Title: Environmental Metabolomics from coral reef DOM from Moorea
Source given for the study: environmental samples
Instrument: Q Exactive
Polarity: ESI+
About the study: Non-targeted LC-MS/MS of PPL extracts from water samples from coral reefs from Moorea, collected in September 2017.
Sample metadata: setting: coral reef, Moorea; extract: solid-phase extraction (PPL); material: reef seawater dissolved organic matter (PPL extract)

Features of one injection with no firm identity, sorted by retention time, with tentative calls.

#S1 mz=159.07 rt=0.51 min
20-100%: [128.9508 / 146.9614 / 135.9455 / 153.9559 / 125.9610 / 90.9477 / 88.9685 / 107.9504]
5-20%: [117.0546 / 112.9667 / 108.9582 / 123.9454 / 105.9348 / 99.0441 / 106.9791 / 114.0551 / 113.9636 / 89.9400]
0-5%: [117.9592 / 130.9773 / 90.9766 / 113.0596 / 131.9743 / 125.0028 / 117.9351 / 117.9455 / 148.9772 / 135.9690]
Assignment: Reads as inorganic or metal-containing ion.

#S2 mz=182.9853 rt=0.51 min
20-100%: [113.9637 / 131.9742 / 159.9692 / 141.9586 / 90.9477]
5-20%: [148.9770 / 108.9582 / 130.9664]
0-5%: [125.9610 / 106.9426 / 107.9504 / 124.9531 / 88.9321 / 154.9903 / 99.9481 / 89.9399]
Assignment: Probably not a sample metabolite as such: iron adduct ion, FeC5H7N2O2+.

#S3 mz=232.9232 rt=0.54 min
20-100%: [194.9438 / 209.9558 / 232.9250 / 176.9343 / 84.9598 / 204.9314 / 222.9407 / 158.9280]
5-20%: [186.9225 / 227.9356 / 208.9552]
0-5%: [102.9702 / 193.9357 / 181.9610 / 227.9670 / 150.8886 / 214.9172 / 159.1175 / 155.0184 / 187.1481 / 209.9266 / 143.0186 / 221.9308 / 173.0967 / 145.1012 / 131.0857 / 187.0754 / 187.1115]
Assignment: Reads as inorganic or metal-containing ion.

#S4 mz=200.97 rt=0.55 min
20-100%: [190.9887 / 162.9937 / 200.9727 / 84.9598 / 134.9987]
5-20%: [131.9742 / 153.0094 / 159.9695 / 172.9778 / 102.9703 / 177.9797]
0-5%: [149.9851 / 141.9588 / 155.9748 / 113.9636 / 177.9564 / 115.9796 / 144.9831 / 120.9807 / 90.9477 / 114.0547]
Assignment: Probably not a sample metabolite as such: iron adduct ion, FeC3H8NO4Na+. A better scan would help confirm this.

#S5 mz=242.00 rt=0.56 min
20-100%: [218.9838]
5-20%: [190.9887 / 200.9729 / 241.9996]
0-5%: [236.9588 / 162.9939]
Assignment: Reads as inorganic or metal-containing ion.

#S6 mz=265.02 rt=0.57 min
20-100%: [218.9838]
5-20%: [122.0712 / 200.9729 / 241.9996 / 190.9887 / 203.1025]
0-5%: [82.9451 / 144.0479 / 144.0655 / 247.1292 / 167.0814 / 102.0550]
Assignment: Reads as inorganic or metal-containing ion. A better scan would help confirm this.

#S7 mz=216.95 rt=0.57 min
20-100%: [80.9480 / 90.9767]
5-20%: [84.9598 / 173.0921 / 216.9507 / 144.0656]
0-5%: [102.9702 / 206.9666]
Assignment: Reads as inorganic or metal-containing ion.

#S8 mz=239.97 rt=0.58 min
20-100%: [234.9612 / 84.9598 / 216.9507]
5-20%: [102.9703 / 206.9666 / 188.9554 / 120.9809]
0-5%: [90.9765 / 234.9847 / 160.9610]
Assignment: Reads as inorganic or metal-containing ion.

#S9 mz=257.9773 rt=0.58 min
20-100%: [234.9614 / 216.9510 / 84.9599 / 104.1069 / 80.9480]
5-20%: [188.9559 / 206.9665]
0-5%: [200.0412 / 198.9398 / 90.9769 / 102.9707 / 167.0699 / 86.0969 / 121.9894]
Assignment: Reads as inorganic or metal-containing ion.

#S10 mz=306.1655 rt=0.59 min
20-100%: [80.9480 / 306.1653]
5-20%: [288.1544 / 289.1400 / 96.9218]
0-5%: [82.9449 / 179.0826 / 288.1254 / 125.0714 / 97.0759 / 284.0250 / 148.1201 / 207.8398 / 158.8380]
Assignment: No confident formula. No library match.

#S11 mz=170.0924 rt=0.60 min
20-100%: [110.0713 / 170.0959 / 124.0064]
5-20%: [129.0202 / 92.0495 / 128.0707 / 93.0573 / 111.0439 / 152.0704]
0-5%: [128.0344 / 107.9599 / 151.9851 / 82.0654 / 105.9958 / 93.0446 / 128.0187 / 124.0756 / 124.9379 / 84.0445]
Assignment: Low-mass fragments fit 128.0707 C6H10NO2+, 111.0439 C6H7O2+, 110.0713 C5H8N3+, 92.0495 C6H6N+. Possible markers: 110.0713 (histidine immonium). No confident formula. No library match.

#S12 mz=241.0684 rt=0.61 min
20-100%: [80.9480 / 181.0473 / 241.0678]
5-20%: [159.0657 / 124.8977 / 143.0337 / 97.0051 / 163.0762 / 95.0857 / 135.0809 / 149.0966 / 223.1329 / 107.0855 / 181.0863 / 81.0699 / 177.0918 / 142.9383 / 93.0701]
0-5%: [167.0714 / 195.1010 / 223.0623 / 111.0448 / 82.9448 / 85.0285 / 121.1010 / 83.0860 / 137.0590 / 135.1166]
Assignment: Low-mass fragments fit 159.0657 C7H11O4+, 143.0337 C6H7O4+, 81.0699 C6H9+. No confident formula. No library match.

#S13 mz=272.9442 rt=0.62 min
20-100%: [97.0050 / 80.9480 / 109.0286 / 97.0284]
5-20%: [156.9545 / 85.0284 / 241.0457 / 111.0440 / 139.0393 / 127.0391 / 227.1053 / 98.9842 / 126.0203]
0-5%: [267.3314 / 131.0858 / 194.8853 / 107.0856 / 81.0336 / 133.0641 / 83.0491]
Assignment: Reads as inorganic or metal-containing ion. A better scan would help confirm this.

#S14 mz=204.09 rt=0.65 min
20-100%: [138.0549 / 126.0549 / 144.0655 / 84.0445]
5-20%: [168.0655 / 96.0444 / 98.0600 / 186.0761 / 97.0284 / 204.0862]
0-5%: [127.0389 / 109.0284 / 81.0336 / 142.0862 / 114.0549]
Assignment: Low-mass fragments fit 138.0549 C7H8NO2+, 98.0600 C5H8NO+, 96.0444 C5H6NO+, 84.0445 C4H6NO+. Possible markers: 84.0445 (glutamate or glutamine fragment). No confident formula. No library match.

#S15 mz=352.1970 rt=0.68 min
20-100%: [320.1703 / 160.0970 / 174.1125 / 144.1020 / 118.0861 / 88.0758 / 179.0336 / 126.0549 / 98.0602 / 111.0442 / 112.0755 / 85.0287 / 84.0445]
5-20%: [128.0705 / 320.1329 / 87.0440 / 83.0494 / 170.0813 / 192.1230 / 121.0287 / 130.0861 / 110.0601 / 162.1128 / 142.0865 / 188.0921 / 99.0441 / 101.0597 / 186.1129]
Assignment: Low-mass fragments fit 174.1125 C8H16NO3+, 162.1128 C7H16NO3+, 160.0970 C7H14NO3+, 144.1020 C7H14NO2+, 142.0865 C7H12NO2+, 130.0861 C6H12NO2+, 128.0705 C6H10NO2+, 126.0549 C6H8NO2+, 118.0861 C5H12NO2+, 112.0755 C6H10NO+, 111.0442 C6H7O2+, 110.0601 C6H8NO+, 101.0597 C5H9O2+, 99.0441 C5H7O2+, 98.0602 C5H8NO+, 88.0758 C4H10NO+, 87.0440 C4H7O2+, 85.0287 C4H5O2+, 84.0445 C4H6NO+, 83.0494 C5H7O+. Possible markers: 84.0445 (glutamate or glutamine fragment). No confident formula. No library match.
